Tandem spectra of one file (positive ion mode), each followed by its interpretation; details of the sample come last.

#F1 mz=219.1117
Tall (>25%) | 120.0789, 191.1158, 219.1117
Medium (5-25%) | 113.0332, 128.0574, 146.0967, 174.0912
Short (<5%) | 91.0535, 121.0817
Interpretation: Ion formula C12H15N2O2+; adduct and structure open. A better scan would help confirm this. It comes off at 2.3 min.

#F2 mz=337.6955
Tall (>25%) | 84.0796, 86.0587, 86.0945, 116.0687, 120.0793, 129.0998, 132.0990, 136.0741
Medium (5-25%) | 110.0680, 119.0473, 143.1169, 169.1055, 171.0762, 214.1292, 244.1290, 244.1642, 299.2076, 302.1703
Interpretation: Small ions: 86.0587 C4H8NO+, 84.0796 C5H10N+. No confident formula. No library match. It comes off at 2.3 min.

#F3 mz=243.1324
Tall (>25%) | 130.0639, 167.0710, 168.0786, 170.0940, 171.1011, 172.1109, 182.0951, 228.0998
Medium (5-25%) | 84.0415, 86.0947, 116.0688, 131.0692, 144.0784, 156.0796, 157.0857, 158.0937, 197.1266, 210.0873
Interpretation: Tentative composition C11H19N2O4+. A better scan would help confirm this. It comes off at 2.3 min.

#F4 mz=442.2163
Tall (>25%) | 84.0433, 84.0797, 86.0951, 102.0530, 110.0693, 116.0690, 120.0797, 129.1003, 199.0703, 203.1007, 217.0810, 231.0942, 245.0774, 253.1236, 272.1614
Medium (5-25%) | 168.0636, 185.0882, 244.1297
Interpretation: Small ions: 116.0690 C5H10NO2+, 86.0951 C5H12N+, 84.0797 C5H10N+. No confident formula. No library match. It comes off at 2.3 min.

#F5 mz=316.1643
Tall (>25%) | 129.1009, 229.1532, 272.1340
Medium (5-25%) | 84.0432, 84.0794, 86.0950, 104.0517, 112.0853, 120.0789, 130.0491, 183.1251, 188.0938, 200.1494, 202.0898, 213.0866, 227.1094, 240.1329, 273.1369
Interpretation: Small ions: 130.0491 C5H8NO3+, 86.0950 C5H12N+, 84.0794 C5H10N+. No confident formula. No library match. It comes off at 2.3 min.

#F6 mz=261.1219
Tall (>25%) | 120.0792, 170.0673 [C7H10N2O3+•], 261.1220 [C14H17N2O3+ precursor]
Medium (5-25%) | 86.0583, 114.0538 [C5H8NO2+], 233.1265 [C13H17N2O2+ (loss of CO)]
Short (<5%) | 103.0529, 121.0823, 131.0472, 136.0722, 169.0596 [C7H9N2O3+ (piece *C1N=C(O)C2CC(O)CN2C1=O)]
Interpretation: [M+H]+ of C14H16N2O3, probably cyclo(Phe-4-Hyp), O=C1C(Cc2ccccc2)N=C(O)C2CC(O)CN12. Likely class: Carboxylic acids and derivatives. Estimated probability 0.71. It comes off at 2.3 min.
Candidates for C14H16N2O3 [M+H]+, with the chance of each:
- cyclo(Phe-4-Hyp), O=C1C(Cc2ccccc2)N=C(O)C2CC(O)CN12 (0.71)
- cyclo(-L-Phe-D-6-Hyp), O=C1C(Cc2ccccc2)N=C(O)C2(O)CCCN12 (0.10)
- not listed (0.19)

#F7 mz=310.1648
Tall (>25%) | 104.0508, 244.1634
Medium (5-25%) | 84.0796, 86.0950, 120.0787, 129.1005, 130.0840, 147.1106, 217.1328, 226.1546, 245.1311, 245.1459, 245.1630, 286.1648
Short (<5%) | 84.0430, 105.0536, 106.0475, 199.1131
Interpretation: Small ions: 86.0950 C5H12N+, 84.0796 C5H10N+. No confident formula. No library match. It comes off at 2.4 min.

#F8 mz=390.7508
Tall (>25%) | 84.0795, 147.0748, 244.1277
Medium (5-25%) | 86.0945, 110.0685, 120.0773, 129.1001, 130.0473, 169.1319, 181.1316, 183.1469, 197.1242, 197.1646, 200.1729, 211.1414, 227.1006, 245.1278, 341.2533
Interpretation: Small ions: 147.0748 C5H11N2O3+, 84.0795 C5H10N+. No confident formula. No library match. It comes off at 2.4 min.

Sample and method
Source given for the study: Homo sapiens
Acquired on: maXis
Sample: medium: brain heart infusion broth; extract: SPE, 100% methanol elution; material: culture supernatant; strain: Bacteroides sp. D2; setting: anaerobic; method: C18 reverse phase, positive ESI, maXis Impact HD
Project: HMP cultures full set
